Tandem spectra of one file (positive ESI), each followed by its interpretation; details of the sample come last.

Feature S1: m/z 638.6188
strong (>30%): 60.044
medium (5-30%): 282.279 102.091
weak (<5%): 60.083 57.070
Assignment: Candidate ion formulas, none certain: C44H80NO+ (score 0.19, explains 79%). Small ions: 60.044 C2H6NO+. RT = 544 s

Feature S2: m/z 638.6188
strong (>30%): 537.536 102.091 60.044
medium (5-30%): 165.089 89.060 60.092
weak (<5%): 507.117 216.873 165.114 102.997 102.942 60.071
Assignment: Best ion formula, uncertain: C39H80N3O3+. RT = 547 s.
Peak assignments: 60.044: C2H6NO+; 102.091: C5H12NO+; 537.536: C34H69N2O2+

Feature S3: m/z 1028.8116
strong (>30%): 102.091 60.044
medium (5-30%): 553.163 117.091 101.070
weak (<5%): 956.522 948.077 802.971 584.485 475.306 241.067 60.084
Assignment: Small ions: 101.070 C4H9N2O+, 60.044 C2H6NO+. RT = 548 s

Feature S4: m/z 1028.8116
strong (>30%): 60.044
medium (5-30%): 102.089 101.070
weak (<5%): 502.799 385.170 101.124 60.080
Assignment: Small ions: 101.070 C4H9N2O+, 60.044 C2H6NO+. RT = 548 s

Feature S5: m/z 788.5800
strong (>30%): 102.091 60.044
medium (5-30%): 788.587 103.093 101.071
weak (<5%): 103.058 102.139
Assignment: Small ions: 101.071 C4H9N2O+, 60.044 C2H6NO+. RT = 549 s

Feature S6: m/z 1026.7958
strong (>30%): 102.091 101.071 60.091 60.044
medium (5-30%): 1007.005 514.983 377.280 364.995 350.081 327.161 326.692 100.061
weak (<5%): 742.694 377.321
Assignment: Small ions: 101.071 C4H9N2O+, 60.044 C2H6NO+. RT = 550 s

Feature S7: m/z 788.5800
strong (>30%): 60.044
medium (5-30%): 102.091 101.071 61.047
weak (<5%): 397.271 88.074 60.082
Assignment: Small ions: 101.071 C4H9N2O+, 60.044 C2H6NO+. RT = 551 s

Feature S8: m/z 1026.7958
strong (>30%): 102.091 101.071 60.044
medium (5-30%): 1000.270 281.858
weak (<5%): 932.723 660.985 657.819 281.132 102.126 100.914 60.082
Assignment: Small ions: 101.071 C4H9N2O+, 60.044 C2H6NO+. RT = 552 s

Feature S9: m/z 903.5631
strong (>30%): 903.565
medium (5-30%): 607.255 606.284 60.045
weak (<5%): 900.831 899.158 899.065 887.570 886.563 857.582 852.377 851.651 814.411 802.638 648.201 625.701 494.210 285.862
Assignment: Best ion formula, uncertain: C55H75N4O7+. This scan alone may not settle the call. RT = 554 s.
Ranked candidates for C55H74N4O7 [M+H]+: C=Cc1c(C)c2cc3nc(c4c5nc(cc6[nH]c(cc1[nH]2)c(C)c6CC)C(C)=C5C(=O)OC4(O)C(=O)OC)C(CCC(=O)OCC=C(C)CCCC(C)CCCC(C)CCCC(C)C)C3C (0.08); C=Cc1c(C)c2cc3nc(c4c5nc(cc6[nH]c(cc1[nH]2)c(C)c6CC)C(C)=C5C1(O)OOC41C(=O)OC)C(CCC(=O)OCC=C(C)CCCC(C)CCCC(C)CCCC(C)C)C3C (0.03); something else (0.89)
Peak assignments: 60.045: C2H6NO+; 494.210: C35H28NO2+; 606.284: C38H40NO6+; 607.255: C35H35N4O6+; 886.563: C55H74N4O6+•; 903.565: C55H75N4O7+ precursor

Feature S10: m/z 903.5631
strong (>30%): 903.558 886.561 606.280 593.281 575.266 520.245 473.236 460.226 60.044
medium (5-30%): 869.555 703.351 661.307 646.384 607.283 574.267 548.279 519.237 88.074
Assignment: Best ion formula, uncertain: C55H75N4O7+. Likely class: Tetrapyrroles and derivatives. RT = 555 s.
Peak assignments: 60.044: C2H6NO+; 460.226: C32H30NO2+; 473.236: C24H33N4O6+; 548.279: C36H38NO4+; 574.267: C36H36N3O4+; 575.266: C35H35N4O4+; 606.280: C38H40NO6+; 703.351: C42H47N4O6+; 886.561: C55H74N4O6+•; 903.558: C55H75N4O7+ precursor

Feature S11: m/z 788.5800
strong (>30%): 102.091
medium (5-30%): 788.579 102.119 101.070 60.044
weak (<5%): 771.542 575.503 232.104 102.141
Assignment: Small ions: 101.070 C4H9N2O+, 60.044 C2H6NO+. RT = 555 s

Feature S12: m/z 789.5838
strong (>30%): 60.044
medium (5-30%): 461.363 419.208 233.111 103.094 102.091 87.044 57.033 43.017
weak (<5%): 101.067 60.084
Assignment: Small ions: 87.044 C4H7O2+, 60.044 C2H6NO+, 57.033 C3H5O+, 43.017 C2H3O+. RT = 556 s

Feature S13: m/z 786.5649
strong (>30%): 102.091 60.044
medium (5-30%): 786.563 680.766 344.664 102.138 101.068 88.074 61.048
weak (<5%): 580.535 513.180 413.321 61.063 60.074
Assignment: Small ions: 88.074 C4H10NO+, 60.044 C2H6NO+. RT = 556 s

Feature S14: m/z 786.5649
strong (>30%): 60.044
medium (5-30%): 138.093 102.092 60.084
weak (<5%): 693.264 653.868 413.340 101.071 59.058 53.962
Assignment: Small ions: 102.092 C5H12NO+, 60.044 C2H6NO+. RT = 557 s

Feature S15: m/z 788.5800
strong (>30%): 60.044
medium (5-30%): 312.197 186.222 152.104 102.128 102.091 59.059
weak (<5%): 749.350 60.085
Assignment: Small ions: 102.128 C6H16N+, 60.044 C2H6NO+. RT = 557 s

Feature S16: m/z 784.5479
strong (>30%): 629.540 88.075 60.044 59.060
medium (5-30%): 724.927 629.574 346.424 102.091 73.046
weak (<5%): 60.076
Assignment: Small ions: 88.075 C4H10NO+, 60.044 C2H6NO+, 59.060 C2H7N2+. RT = 560 s

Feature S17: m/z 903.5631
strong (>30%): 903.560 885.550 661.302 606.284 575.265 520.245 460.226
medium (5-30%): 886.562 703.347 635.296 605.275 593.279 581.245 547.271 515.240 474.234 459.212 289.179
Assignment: Ion C55H75N4O7+, likely [M+H]+ of C55H74N4O7; structure open. Likely class: Tetrapyrroles and derivatives. RT = 561 s.
Peak assignments: 289.179: C18H25O3+; 460.226: C32H30NO2+; 575.265: C35H35N4O4+; 593.279: C35H37N4O5+; 605.275: C36H37N4O5+; 606.284: C38H40NO6+; 635.296: C40H43O7+; 661.302: C39H41N4O6+; 703.347: C42H47N4O6+; 885.550: C55H73N4O6+; 886.562: C55H74N4O6+•; 903.560: C55H75N4O7+ precursor

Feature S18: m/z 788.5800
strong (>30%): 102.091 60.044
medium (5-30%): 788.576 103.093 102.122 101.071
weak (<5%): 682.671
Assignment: Small ions: 101.071 C4H9N2O+, 60.044 C2H6NO+. RT = 563 s

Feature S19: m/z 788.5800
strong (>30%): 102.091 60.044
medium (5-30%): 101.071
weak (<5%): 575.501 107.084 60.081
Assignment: Small ions: 101.071 C4H9N2O+, 60.044 C2H6NO+. RT = 563 s

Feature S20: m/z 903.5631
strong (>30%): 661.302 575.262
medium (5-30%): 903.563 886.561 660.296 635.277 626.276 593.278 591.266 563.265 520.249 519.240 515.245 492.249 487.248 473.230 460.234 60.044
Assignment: Best ion formula, uncertain: C55H75N4O7+. Likely class: Tetrapyrroles and derivatives. RT = 565 s.
Peak assignments: 60.044: C2H6NO+; 520.249: C34H34NO4+; 563.265: C34H35N4O4+; 575.262: C35H35N4O4+; 593.278: C35H37N4O5+; 626.276: C35H38N4O7+•; 635.277: C38H39N2O7+; 660.296: C41H42NO7+; 661.302: C39H41N4O6+; 886.561: C55H74N4O6+•; 903.563: C55H75N4O7+ precursor

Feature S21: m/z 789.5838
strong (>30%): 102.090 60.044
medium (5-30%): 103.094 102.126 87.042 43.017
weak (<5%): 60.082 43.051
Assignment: Small ions: 102.126 C6H16N+, 60.044 C2H6NO+, 43.017 C2H3O+. RT = 567 s

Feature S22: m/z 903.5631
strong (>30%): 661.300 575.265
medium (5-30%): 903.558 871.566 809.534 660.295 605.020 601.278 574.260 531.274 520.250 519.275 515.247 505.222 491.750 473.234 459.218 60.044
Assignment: Ion C55H75N4O7+, likely [M+H]+ of C55H74N4O7; structure open. Likely class: Tetrapyrroles and derivatives. This scan alone may not settle the call. RT = 568 s.
Peak assignments: 60.044: C2H6NO+; 515.247: C26H35N4O7+; 520.250: C34H34NO4+; 574.260: C37H36NO5+; 575.265: C35H35N4O4+; 601.278: C37H37N4O4+; 660.295: C41H42NO7+; 661.300: C39H41N4O6+; 903.558: C55H75N4O7+ precursor

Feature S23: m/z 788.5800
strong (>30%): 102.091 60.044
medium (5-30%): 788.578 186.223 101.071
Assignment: Small ions: 101.071 C4H9N2O+, 60.044 C2H6NO+. RT = 568 s

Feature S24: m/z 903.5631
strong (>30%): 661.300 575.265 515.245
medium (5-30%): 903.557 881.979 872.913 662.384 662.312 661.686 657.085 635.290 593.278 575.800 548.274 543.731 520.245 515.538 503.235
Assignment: Ion C55H75N4O7+, likely [M+H]+ of C55H74N4O7; structure open. Likely class: Tetrapyrroles and derivatives. This scan alone may not settle the call. RT = 569 s.
Peak assignments: 575.265: C35H35N4O4+; 593.278: C35H37N4O5+; 661.300: C39H41N4O6+; 662.312: C41H44NO7+; 662.384: C43H52NO5+; 903.557: C55H75N4O7+ precursor

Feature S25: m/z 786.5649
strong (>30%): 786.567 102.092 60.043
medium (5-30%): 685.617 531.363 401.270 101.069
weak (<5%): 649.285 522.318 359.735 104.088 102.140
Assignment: Small ions: 102.092 C5H12NO+, 60.043 C2H6NO+. RT = 571 s

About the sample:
Organism: Thapsia garganica
Preparation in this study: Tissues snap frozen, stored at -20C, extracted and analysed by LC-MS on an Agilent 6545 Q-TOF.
Title: Thapsia Chemical Defense
Accession: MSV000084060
